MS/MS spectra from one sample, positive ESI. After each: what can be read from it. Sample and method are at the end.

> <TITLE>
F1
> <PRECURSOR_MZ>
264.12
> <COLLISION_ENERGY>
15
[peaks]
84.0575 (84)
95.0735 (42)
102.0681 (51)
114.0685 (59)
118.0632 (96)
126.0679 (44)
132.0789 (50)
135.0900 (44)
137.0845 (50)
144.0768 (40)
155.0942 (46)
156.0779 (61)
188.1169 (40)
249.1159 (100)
No formula scored well. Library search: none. Elutes at 1.0 min.

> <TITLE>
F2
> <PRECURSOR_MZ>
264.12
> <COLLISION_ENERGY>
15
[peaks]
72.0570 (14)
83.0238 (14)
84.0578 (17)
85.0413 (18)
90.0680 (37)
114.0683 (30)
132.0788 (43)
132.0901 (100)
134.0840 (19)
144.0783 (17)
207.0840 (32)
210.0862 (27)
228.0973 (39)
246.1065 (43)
Likely magnesium adduct ion: MgC13H20O4+. (p = 0.56). Elutes at 1.7 min.

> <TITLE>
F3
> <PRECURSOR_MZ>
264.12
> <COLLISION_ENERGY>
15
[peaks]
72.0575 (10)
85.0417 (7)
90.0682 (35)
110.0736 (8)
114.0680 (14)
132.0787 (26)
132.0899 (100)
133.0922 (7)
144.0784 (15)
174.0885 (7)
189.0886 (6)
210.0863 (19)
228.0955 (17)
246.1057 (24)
Likely magnesium adduct ion: MgC13H20O4+. (p = 0.56). Elutes at 1.4 min.

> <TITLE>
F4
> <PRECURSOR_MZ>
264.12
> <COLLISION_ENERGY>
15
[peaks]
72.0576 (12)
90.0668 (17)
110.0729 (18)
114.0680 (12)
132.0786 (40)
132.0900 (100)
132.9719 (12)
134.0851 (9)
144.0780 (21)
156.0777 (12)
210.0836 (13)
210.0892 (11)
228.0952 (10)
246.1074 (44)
Likely magnesium adduct ion: MgC13H20O4+. (p = 0.56). Elutes at 2.1 min.

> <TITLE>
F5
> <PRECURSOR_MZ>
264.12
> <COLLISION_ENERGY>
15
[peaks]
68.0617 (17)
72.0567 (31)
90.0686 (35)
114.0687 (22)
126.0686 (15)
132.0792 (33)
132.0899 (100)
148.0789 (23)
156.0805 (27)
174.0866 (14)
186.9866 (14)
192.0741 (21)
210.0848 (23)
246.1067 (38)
Likely magnesium adduct ion: MgC13H20O4+. (p = 0.56). Elutes at 2.2 min.

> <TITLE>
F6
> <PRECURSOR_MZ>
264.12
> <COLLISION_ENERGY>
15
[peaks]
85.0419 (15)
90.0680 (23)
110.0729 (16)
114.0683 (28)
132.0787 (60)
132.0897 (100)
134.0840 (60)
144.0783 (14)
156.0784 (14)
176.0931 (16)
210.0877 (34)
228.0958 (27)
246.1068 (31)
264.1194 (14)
Likely magnesium adduct ion: MgC13H20O4+. (p = 0.56). Elutes at 1.8 min.

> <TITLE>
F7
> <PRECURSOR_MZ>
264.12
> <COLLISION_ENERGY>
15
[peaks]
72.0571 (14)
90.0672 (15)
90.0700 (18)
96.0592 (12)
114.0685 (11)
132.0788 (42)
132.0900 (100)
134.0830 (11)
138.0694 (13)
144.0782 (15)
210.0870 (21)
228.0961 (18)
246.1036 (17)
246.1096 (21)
Likely magnesium adduct ion: MgC13H20O4+. (p = 0.56). Elutes at 2.0 min.

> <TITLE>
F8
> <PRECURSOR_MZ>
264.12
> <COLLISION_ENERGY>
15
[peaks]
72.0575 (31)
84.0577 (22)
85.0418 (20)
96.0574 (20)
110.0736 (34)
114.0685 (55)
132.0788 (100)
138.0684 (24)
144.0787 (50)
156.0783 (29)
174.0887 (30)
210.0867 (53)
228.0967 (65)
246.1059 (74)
No formula scored well. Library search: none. Elutes at 1.2 min.

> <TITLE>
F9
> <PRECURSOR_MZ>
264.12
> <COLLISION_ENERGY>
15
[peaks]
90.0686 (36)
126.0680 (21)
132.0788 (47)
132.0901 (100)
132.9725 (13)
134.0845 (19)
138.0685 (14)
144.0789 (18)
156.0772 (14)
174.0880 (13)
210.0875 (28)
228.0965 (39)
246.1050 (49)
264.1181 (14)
Likely magnesium adduct ion: MgC13H20O4+. (p = 0.56). Elutes at 1.9 min.

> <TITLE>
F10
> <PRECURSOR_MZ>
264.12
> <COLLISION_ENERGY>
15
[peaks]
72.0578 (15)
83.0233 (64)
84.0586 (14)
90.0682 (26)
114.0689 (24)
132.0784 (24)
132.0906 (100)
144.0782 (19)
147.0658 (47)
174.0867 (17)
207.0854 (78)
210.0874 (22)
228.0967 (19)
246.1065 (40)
Likely magnesium adduct ion: MgC13H20O4+. (p = 0.56). Elutes at 1.6 min.

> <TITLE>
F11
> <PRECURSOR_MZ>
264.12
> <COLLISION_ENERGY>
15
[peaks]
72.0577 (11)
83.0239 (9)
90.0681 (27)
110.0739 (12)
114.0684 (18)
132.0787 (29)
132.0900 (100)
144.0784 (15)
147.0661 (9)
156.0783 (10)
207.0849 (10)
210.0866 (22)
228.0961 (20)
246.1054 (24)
Likely magnesium adduct ion: MgC13H20O4+. (p = 0.56). Elutes at 1.5 min.

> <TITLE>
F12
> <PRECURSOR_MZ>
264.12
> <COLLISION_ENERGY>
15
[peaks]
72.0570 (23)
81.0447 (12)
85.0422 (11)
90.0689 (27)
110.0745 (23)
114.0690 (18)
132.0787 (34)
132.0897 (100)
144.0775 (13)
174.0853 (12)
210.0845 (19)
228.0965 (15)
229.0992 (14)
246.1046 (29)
Likely magnesium adduct ion: MgC13H20O4+. (p = 0.56). Elutes at 2.0 min.

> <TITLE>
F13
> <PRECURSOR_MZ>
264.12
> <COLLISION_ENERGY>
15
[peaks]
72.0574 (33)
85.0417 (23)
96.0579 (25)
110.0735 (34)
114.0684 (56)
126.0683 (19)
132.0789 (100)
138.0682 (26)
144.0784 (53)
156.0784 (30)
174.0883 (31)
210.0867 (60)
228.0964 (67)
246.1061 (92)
No formula scored well. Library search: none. Elutes at 1.2 min.

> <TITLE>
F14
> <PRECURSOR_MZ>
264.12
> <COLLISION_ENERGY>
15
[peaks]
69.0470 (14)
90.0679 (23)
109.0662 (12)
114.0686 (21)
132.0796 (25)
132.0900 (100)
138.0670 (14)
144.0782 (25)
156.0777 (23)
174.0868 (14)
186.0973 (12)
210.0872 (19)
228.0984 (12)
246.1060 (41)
Likely magnesium adduct ion: MgC13H20O4+. (p = 0.56). Elutes at 2.0 min.

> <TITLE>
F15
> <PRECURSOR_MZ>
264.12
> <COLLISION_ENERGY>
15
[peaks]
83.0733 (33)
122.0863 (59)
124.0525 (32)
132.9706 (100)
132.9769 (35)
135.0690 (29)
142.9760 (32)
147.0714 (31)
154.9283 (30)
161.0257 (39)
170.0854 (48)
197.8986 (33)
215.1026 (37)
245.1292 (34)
No formula scored well. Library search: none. Elutes at 1.0 min.

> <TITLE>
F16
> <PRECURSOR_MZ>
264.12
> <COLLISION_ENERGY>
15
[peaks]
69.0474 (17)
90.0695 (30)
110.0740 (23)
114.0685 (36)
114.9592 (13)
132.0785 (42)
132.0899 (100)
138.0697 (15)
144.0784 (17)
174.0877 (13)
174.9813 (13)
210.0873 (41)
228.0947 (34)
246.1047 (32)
Likely magnesium adduct ion: MgC13H20O4+. (p = 0.56). Elutes at 2.1 min.

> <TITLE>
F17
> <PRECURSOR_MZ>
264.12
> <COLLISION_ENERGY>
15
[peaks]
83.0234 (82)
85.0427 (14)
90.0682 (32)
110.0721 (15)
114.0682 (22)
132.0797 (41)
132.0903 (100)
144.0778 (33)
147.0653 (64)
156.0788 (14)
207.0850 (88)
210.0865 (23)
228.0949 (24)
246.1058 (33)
Likely magnesium adduct ion: MgC13H20O4+. (p = 0.56). Elutes at 1.6 min.

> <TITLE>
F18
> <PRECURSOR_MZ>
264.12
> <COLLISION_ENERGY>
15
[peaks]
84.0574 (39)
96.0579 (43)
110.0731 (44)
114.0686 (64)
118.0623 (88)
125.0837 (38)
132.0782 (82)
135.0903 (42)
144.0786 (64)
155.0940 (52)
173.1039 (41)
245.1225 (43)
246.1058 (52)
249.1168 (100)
No formula scored well. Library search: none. Elutes at 1.1 min.

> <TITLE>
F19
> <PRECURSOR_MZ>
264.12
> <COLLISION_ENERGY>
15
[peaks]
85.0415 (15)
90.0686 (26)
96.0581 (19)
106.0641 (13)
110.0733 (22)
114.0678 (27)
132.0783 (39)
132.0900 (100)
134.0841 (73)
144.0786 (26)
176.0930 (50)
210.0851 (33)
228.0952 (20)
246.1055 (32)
Fragments with one fitting formula: 106.0641 C7H8N+. No formula scored well. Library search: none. Elutes at 1.9 min.

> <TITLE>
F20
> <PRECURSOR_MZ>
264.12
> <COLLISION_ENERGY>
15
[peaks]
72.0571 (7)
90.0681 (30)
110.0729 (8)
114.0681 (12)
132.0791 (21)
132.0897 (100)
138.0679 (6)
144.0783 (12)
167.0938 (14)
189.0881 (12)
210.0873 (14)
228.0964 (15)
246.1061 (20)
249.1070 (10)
Likely magnesium adduct ion: MgC13H20O4+. (p = 0.56). Elutes at 1.4 min.

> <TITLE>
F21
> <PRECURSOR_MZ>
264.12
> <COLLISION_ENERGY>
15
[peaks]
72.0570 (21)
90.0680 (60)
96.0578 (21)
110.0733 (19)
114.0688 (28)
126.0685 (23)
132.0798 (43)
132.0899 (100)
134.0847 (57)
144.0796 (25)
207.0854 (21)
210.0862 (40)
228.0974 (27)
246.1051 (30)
Fragments with one fitting formula: 144.0796 C10H10N+. No formula scored well. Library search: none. Elutes at 1.7 min.

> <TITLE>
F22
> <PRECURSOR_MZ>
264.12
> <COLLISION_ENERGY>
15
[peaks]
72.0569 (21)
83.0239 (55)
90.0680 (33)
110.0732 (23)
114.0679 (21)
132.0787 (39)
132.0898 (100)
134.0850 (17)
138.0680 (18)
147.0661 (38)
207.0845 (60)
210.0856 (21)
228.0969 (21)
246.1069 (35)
Likely magnesium adduct ion: MgC13H20O4+. (p = 0.56). Elutes at 1.7 min.

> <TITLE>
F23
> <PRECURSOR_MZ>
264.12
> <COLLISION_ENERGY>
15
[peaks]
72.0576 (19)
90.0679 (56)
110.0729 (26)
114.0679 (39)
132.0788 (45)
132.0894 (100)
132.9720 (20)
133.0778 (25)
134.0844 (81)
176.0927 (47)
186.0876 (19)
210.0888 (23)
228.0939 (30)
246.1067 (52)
Likely magnesium adduct ion: MgC13H20O4+. (p = 0.56). Elutes at 1.9 min.

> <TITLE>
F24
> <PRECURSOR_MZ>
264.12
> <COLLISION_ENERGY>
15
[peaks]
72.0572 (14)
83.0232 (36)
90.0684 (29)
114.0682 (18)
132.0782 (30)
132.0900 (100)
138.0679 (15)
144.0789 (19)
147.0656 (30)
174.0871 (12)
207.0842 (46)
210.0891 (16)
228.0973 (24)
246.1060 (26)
Likely magnesium adduct ion: MgC13H20O4+. (p = 0.56). Elutes at 1.6 min.

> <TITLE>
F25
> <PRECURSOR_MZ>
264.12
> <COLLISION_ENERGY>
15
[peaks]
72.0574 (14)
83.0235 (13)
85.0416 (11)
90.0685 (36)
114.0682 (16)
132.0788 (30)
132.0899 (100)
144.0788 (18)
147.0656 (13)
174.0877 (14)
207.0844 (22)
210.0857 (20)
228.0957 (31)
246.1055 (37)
Likely magnesium adduct ion: MgC13H20O4+. (p = 0.56). Elutes at 1.5 min.

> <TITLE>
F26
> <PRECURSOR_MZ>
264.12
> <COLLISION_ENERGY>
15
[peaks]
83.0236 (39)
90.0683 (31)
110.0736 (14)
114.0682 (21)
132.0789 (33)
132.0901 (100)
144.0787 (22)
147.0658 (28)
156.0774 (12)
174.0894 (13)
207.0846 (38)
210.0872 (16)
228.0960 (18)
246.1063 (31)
Likely magnesium adduct ion: MgC13H20O4+. (p = 0.56). Elutes at 1.5 min.

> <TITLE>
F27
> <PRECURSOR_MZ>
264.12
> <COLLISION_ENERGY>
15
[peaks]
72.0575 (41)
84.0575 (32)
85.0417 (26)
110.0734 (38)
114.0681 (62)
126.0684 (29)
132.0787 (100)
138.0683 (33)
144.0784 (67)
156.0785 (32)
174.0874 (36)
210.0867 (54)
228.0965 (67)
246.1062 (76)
No formula scored well. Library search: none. Elutes at 1.1 min.

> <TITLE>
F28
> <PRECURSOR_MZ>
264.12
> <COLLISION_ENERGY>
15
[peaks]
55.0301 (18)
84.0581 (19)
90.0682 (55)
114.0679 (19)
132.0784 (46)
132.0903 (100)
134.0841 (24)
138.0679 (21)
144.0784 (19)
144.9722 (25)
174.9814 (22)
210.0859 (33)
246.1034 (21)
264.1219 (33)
Likely magnesium adduct ion: MgC13H20O4+. (p = 0.56). Elutes at 2.2 min.

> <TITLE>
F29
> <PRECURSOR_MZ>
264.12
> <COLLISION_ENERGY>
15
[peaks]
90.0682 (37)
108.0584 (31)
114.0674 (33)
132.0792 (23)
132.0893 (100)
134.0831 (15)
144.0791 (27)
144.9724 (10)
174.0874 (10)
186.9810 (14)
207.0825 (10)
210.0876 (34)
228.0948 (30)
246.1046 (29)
No formula scored well. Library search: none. Elutes at 2.1 min.

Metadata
Mass spectrometer: Waters SYNAPT G2-S
